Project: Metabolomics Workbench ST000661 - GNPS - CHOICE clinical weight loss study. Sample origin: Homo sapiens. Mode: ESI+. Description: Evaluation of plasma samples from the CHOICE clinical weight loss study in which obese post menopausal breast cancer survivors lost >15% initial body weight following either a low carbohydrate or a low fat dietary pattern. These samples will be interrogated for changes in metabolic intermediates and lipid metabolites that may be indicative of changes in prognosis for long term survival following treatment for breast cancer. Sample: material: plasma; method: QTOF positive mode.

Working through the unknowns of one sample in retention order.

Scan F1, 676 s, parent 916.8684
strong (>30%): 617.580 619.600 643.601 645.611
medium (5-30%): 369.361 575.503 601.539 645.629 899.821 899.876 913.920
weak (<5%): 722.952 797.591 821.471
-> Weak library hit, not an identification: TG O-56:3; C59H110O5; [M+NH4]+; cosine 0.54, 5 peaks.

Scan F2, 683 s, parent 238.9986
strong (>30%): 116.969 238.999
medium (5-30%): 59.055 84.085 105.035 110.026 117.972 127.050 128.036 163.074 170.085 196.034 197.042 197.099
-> Unknown.

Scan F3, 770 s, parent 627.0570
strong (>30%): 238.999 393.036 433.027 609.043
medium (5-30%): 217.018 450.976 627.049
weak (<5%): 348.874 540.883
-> Unassigned.

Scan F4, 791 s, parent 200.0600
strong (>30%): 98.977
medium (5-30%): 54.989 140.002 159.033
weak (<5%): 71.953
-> Likely calcium adduct ion: CaC7H14NO3+. Estimated probability 0.58.
